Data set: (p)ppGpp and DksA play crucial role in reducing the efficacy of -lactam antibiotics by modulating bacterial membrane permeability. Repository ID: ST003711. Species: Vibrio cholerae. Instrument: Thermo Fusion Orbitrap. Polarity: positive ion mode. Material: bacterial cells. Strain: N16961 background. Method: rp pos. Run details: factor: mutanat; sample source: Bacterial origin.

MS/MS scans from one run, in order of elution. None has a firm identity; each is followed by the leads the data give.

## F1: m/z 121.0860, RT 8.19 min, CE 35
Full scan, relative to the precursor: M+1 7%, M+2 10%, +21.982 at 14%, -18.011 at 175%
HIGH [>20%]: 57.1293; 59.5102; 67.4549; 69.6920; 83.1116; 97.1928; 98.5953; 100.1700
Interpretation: Best ion formula, uncertain: C5H13O3+. A better scan would help confirm this. Some main peaks are unassigned, so the spectrum may be mixed.

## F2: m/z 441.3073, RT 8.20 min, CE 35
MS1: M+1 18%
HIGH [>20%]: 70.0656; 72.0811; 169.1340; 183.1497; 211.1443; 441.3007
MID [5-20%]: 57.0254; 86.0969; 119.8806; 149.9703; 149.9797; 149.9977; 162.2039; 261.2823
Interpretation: By mass alone: 169.1340 C9H17N2O+, 86.0969 C5H12N+, 72.0811 C4H10N+, 70.0656 C4H8N+. Often a marker: 86.0969 (leucine or isoleucine immonium), 70.0656 (proline immonium); isomers are possible.

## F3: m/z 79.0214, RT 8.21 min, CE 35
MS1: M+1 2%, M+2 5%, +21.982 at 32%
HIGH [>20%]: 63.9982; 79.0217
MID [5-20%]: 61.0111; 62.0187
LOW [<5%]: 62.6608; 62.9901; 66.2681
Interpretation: [M+H]+ of C2H6OS: Dimethyl sulfoxide, C[S+](C)[O-]. (p = 0.90).
Peak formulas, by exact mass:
- m/z 61.0111 C2H5S+
- m/z 79.0217 precursor
Structure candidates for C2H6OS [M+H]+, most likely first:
- Dimethyl sulfoxide, C[S+](C)[O-], p=90%
- not listed, p=10%

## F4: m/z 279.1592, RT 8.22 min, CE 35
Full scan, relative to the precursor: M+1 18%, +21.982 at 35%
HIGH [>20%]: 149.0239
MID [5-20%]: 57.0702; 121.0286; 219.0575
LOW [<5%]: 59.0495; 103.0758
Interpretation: Likely Dibutyl phthalate, CCCCOC(=O)c1ccccc1C(=O)OCCCC or a close isomer (C16H22O4, [M+H]+). Class: Benzene and substituted derivatives. (p = 0.82).
Peak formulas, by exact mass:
- m/z 57.0702 C4H9+
- m/z 121.0286 C7H5O2+
- m/z 149.0239 C8H5O3+
Structure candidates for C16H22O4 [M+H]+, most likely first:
- Dibutyl phthalate, CCCCOC(=O)c1ccccc1C(=O)OCCCC, p=82%
- Diisobutyl phthalate, CC(C)COC(=O)c1ccccc1C(=O)OCC(C)C, p=6%
- not listed, p=12%

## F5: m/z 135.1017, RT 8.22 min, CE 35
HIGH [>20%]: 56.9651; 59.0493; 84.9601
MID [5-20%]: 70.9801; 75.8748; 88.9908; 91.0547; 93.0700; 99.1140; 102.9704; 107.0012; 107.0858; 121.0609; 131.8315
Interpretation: Best ion formula, uncertain: C6H15O3+. Some main peaks are unassigned, so the spectrum may be mixed. The spectrum may be mixed.

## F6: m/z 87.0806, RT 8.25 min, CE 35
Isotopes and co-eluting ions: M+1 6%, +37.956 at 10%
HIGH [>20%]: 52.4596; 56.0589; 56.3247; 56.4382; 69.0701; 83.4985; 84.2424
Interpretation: Ion formula C5H11O+; adduct and structure open. Some main peaks are unassigned, so the spectrum may be mixed.

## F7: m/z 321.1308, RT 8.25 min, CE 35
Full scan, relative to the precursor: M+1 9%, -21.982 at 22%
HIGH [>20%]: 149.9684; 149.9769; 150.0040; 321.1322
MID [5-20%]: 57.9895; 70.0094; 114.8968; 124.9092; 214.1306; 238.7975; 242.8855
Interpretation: Best ion formula, uncertain: C15H22NaO6+. A better scan would help confirm this. Some main peaks are unassigned, so the spectrum may be mixed.

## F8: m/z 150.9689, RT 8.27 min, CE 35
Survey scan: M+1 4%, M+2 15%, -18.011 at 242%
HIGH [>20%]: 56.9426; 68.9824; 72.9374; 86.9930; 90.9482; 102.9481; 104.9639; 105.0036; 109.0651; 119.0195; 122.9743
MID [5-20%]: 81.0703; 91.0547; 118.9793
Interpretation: Losses from the precursor: CO to 122.9743, CH2O2 to 104.9639, C2H4O2 to 90.9482.
